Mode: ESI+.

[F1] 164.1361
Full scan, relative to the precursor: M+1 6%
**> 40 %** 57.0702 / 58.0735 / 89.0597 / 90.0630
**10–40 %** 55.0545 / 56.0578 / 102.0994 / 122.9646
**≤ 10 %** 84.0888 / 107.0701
No confident match or formula. Observed at 36.3 min.

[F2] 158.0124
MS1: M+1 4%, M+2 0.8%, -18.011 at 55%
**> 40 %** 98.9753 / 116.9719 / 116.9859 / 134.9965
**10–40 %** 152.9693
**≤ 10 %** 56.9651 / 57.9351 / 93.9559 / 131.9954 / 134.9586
Reads as inorganic or metal-containing ion. Observed at 36.3 min.

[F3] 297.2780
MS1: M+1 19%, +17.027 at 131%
**> 40 %** 57.0702 [C4H9+] / 69.0700 [C5H9+] / 71.0856 [C5H11+] / 81.0699 [C6H9+] / 83.0855 [C6H11+] / 95.0855 [C7H11+] / 97.1012 [C7H13+] / 107.0855 [C8H11+] / 121.1012 [C9H13+] / 135.1168 [C10H15+]
A weak lead: FA 18:1 methyl ester, C19H36O2, [M+H]+. Observed at 36.3 min.

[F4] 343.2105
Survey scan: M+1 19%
**> 40 %** 139.0027 / 157.0132 [C6H5O5+]
**10–40 %** 57.0702 [C4H9+]
**≤ 10 %** 68.9972 / 86.0600 / 111.0077 [C5H3O3+] / 263.1458
[M+H]+ of C18H30O6; a weak lead is tributyl (Z)-prop-1-ene-1,2,3-tricarboxylate, CCCCOC(=O)C=C(CC(=O)OCCCC)C(=O)OCCCC or something close to it. Observed at 36.3 min.

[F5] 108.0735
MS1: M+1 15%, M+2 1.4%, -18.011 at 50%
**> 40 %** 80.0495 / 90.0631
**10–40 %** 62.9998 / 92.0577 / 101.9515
Tentative composition C4H11O3+. The selected precursor is its M+1 isotope peak. Observed at 36.3 min.

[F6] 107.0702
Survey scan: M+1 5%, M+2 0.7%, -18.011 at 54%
**> 40 %** 89.0597 [C4H9O2+ (H2O lost)]
**10–40 %** 91.0542
**≤ 10 %** 55.0701 / 63.0443 [C2H7O2+ (C2H4O lost)] / 79.0543 / 95.0391
[M+H]+ of C4H10O3, probably Diethylene glycol, OCCOCCO. Observed at 36.3 min.
Chance of each structure for C4H10O3 [M+H]+: 0.71 Diethylene glycol, OCCOCCO; 0.29 none of these

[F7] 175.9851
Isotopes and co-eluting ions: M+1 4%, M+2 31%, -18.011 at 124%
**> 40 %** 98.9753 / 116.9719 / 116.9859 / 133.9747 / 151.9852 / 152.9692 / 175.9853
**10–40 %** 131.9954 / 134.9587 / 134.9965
Reads as inorganic or metal-containing ion. Observed at 36.3 min.

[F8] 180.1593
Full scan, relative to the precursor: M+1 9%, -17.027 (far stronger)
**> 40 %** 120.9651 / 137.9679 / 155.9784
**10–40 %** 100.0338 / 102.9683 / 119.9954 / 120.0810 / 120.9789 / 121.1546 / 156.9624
Reads as inorganic or metal-containing ion. A better scan would help confirm this. Observed at 36.3 min.

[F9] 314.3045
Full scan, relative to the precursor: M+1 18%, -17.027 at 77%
**> 40 %** 57.0701 [C4H9+] / 69.0700 [C5H9+] / 71.0855 [C5H11+] / 81.0699 [C6H9+] / 83.0855 [C6H11+] / 95.0855 [C7H11+] / 97.1012 [C7H13+] / 121.1013 [C9H13+] / 135.1166 [C10H15+] / 149.1326 [C11H17+]
C19H40NO2+; most likely C19H36O2 as [M+NH4]+. No structure assigned. Observed at 36.3 min.

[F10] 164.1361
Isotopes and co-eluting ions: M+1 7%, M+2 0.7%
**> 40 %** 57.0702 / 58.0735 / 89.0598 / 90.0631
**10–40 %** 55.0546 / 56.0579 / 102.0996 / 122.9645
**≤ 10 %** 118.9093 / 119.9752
Unknown. Observed at 36.4 min.

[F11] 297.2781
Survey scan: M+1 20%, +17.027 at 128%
**> 40 %** 57.0702 [C4H9+] / 69.0700 [C5H9+] / 71.0856 [C5H11+] / 81.0699 [C6H9+] / 83.0855 [C6H11+] / 95.0855 [C7H11+] / 97.1012 [C7H13+] / 121.1012 [C9H13+] / 135.1169 [C10H15+]
**10–40 %** 149.1326 [C11H17+]
A weak lead: FA 18:1 methyl ester, C19H36O2, [M+H]+. Observed at 36.4 min.

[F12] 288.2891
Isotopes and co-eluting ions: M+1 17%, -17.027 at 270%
**> 40 %** 271.2631 [C17H35O2+ (NH3 lost)]
**10–40 %** 57.0701 [C4H9+] / 69.0700 [C5H9+] / 70.0615 / 71.0855 [C5H11+] / 81.0699 [C6H9+] / 84.9326 / 103.0753 [C5H11O2+] / 150.9707 / 158.0389
[M+NH4]+ of C17H34O2; a weak lead is FA 17:0, CCCCCCCCCCCCCCCCC(=O)O or something close to it. Observed at 36.4 min.
Chance of each structure for C17H34O2 [M+NH4]+: 0.56 FA 17:0, CCCCCCCCCCCCCCCCC(=O)O; 0.44 none of these

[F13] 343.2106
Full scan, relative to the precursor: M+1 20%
**> 40 %** 139.0027 / 157.0133 [C6H5O5+]
**10–40 %** 57.0702 [C4H9+]
**≤ 10 %** 111.0078 [C5H3O3+] / 175.0241 / 263.1453
[M+H]+ of C18H30O6; a weak lead is tributyl (Z)-prop-1-ene-1,2,3-tricarboxylate, CCCCOC(=O)C=C(CC(=O)OCCCC)C(=O)OCCCC or something close to it. Observed at 36.4 min.

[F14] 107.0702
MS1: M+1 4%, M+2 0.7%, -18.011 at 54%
**> 40 %** 89.0597 [C4H9O2+ (H2O lost)]
**10–40 %** 91.0543
**≤ 10 %** 63.0442 [C2H7O2+ (C2H4O lost)] / 65.9994 / 79.0542 / 107.0705 [C4H11O3+ (precursor)]
[M+H]+ of C4H10O3, probably Diethylene glycol, OCCOCCO. Observed at 36.4 min.
Chance of each structure for C4H10O3 [M+H]+: 0.71 Diethylene glycol, OCCOCCO; 0.29 none of these

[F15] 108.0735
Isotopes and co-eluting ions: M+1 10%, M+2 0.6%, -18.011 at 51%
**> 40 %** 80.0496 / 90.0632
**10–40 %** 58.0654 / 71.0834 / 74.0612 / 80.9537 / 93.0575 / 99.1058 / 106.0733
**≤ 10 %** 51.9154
Tentative composition C4H11O3+. The selected precursor is its M+1 isotope peak. Observed at 36.4 min.

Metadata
Organism: Mus musculus
MS platform: Thermo Exactive Plus Orbitrap
Method: HILIC, positive mode
Time: 9 h
Material: bone marrow-derived macrophages
Treatment: LPS
Genotype: wild type
This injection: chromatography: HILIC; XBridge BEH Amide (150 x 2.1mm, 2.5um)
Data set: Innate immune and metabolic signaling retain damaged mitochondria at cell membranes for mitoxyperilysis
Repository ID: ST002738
